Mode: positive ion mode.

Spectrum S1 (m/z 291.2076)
291.2072 685 precursor
259.0712 53
259.0132 50
216.0657 100
213.0531 80
199.0513 71
188.0713 105
159.0806 108 C11H11O+
156.0449 53 C10H6NO+
147.0809 59 C10H11O+
144.0813 57 C10H10N+
143.1265 56
142.1230 999 C8H16NO+
127.1314 60
126.1282 952 C8H16N+
124.1123 102 C8H14N+
113.0003 63
100.0764 51 C5H10NO+
98.0971 54 C6H12N+
97.0057 92
83.0499 75 C5H7O+
59.0613 106 C2H7N2+
Ion C17H27N2O2+, likely [M+H]+ of C17H26N2O2; structure open. RT = 1.9 min

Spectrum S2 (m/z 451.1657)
451.1657 999 precursor
433.1546 217 C19H31O7P2+ (loss of H2O)
395.1029 665 C15H25O8P2+ (loss of C4H8)
387.1950 227
377.0924 281 C15H23O7P2+ (loss of C4H10O)
339.0392 83 C11H17O8P2+
332.1345 124
331.1311 846
321.0295 121 C11H15O7P2+
275.0682 185
231.0790 94 C10H16O4P+
227.0473 105 C10H12O4P+
181.0261 95 C5H10O5P+
175.0159 749 C6H8O4P+
165.0316 404 C5H10O4P+
147.0211 166 C5H8O3P+
135.0210 123 C4H8O3P+
117.0105 359
83.0500 482 C5H7O+
71.0499 75 C4H7O+
59.0613 123
57.0708 104 C4H9+
Ion formula probably C19H33O8P2+. RT = 1.9 min

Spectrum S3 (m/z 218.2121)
218.2118 999 precursor
202.1233 14
200.2014 75 C12H26NO+ (loss of H2O)
190.1230 24
189.1150 12
188.1078 9
176.1072 20
174.0920 11
162.0919 9
159.0556 33
158.0606 10
148.0760 23
142.1231 10
141.0008 18
113.0603 10
106.0869 85 C4H12NO2+
102.0920 39 C5H12NO+
88.0765 122 C4H10NO+
75.0450 9 C3H7O2+
71.0864 24 C5H11+
70.0660 55 C4H8N+
57.0708 15 C4H9+
Ion C12H28NO2+, likely [M+H]+ of C12H27NO2; structure open. Class: Organonitrogen compounds. RT = 1.9 min.
Chance of each structure for C12H27NO2 [M+H]+: 0.44 2-[2-hydroxyethyl(octyl)amino]ethanol, CCCCCCCCN(CCO)CCO | 0.56 none of these

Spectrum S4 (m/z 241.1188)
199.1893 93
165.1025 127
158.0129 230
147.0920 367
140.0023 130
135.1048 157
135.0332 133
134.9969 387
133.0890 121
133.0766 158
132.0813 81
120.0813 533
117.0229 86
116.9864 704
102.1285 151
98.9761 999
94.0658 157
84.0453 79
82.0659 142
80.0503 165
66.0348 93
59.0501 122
Probably not a sample metabolite as such: calcium adduct ion, CaC5H21N4O4+. RT = 1.9 min

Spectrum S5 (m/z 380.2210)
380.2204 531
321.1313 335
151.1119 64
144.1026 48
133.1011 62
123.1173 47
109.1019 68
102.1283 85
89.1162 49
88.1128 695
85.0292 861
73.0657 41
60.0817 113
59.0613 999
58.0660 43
Fragments with one fitting formula: 109.1019 C8H13+, 102.1283 C6H16N+, 88.1128 C5H14N+, 85.0292 C4H5O2+, 60.0817 C3H10N+, 59.0613 C2H7N2+. RT = 1.9 min

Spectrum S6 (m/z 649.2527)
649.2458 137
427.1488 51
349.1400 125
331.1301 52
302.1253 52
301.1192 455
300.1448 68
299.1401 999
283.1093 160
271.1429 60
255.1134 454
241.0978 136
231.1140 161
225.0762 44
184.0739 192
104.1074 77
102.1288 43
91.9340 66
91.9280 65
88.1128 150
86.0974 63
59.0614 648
Fragments with one fitting formula: 104.1074 C5H14NO+, 88.1128 C5H14N+, 86.0974 C5H12N+, 59.0614 C2H7N2+. RT = 1.9 min

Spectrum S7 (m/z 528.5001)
511.4762 127 C32H63O4+ (loss of NH3)
487.3534 114
329.2695 80 C19H37O4+
311.2591 261
147.0654 164 C6H11O4+
129.0552 278 C6H9O3+
111.0448 245 C6H7O2+
102.1283 72
102.0919 44
101.0604 264 C5H9O2+
88.1128 322
85.1019 383 C6H13+
83.0499 40 C5H7O+
71.0864 541 C5H11+
70.0660 44
59.0613 999
57.0708 528 C4H9+
Ion formula C32H66NO4+; adduct and structure open. Class: Fatty Acyls. RT = 1.9 min

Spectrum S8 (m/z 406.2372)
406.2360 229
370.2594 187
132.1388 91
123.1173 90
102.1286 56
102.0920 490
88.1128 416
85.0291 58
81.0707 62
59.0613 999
Fragments with one fitting formula: 132.1388 C7H18NO+, 123.1173 C9H15+, 102.1286 C6H16N+, 88.1128 C5H14N+, 85.0291 C4H5O2+, 81.0707 C6H9+, 59.0613 C2H7N2+. RT = 1.9 min

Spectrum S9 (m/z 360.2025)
360.2026 634 precursor
202.1078 112 C9H16NO4+
186.1134 45 C9H16NO3+
161.1002 53
160.0972 999 C7H14NO3+
145.0504 48 C6H9O4+
123.1174 375 C9H15+
113.0602 43 C6H9O2+
103.0397 242 C4H7O3+
102.1284 83
99.0447 44 C5H7O2+
97.0655 42 C6H9O+
95.0862 69 C7H11+
88.1129 603
84.0816 222
81.0708 203 C6H9+
74.0972 57
59.0614 897
Ion formula probably C17H30NO7+. This spectrum alone may not be enough to confirm it. RT = 1.9 min

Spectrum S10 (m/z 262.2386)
262.2382 999 precursor
245.1180 48
244.2275 57 C14H30NO2+ (loss of H2O)
230.0450 131
217.1228 42
203.1066 87
203.0825 92
201.2054 41
200.2015 500 C12H26NO+ (loss of C2H6O2)
186.0553 132
184.0459 48
183.0425 42
171.0557 155
166.0348 39
132.1388 44 C7H18NO+
130.0656 40
113.0602 85 C6H9O2+
102.0922 99 C5H12NO+
88.0765 175 C4H10NO+
82.9899 46
70.0661 78 C4H8N+
57.0707 40 C4H9+
Tentatively 2-[2-(2-hydroxyethoxy)ethyl-octylamino]ethanol, CCCCCCCCN(CCO)CCOCCO (C14H31NO3, [M+H]+). RT = 1.9 min.
Chance of each structure for C14H31NO3 [M+H]+: 0.69 2-[2-(2-hydroxyethoxy)ethyl-octylamino]ethanol, CCCCCCCCN(CCO)CCOCCO | 0.31 none of these

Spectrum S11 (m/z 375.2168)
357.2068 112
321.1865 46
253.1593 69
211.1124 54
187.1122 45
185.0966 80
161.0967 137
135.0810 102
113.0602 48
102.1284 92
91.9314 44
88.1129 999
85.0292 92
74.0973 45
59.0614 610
Ion formula C22H31O5+; adduct and structure open. Some main peaks are unassigned, so the spectrum may be mixed. RT = 1.9 min

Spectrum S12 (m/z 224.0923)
224.0920 546 precursor
197.0643 77
196.0609 999 C9H10NO4+ (loss of C2H4)
178.0498 77 C9H8NO3+ (loss of C2H6O)
177.1095 181
165.0756 81
165.0551 324 C9H9O3+ (loss of C2H5NO)
142.0352 88
129.0549 123 C6H9O3+ (loss of C5H5NO)
121.0652 200 C8H9O+
119.0193 97
111.0448 97 C6H7O2+
102.1284 819
93.0706 362 C7H9+
91.0549 57 C7H7+
88.1128 161
85.0293 65 C4H5O2+
83.0499 108 C5H7O+
79.0549 96 C6H7+
69.0343 199 C4H5O+
60.0818 77 C3H10N+
58.0660 197 C3H8N+
Ion formula probably C11H14NO4+. RT = 1.9 min

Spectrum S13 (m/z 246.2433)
246.2433 999 precursor
229.0030 8
228.2326 64 C14H30NO+ (loss of H2O)
215.0819 86
183.0563 14
163.0282 10
155.0613 13
144.0812 10
143.9972 21
130.0657 17
125.9867 11
124.0873 24
113.0607 18
106.0869 70
102.9709 12
102.0920 30
98.0608 9
88.0765 120
84.9605 125
71.0864 14 C5H11+
70.0660 66
57.0708 26 C4H9+
Ion formula C14H32NO2+; adduct and structure open. RT = 1.9 min

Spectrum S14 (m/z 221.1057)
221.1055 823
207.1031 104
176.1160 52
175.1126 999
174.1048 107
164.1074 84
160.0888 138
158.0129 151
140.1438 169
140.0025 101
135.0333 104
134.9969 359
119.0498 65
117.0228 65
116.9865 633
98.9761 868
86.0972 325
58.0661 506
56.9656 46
Fragments with one fitting formula: 140.1438 C9H18N+, 86.0972 C5H12N+, 58.0661 C3H8N+. RT = 1.9 min

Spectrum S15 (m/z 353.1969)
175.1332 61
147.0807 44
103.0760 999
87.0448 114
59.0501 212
Ranked ion formulas (unconfirmed): C19H29O6+ (score 0.81, explains 96%); C20H25N4O2+ (score 0.14, explains 97%). The first would be C19H28O6 as [M+H]+. Under C19H29O6+: fragment formulas: 175.1332 C9H19O3+, 147.0807 C10H11O+, 103.0760 C5H11O2+, 87.0448 C4H7O2+, 59.0501 C3H7O+. RT = 1.9 min

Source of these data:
Mass spectrometer: Q-Exactive
Preparation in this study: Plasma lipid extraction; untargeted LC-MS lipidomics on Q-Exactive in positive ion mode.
Run type: pooled QC
Title: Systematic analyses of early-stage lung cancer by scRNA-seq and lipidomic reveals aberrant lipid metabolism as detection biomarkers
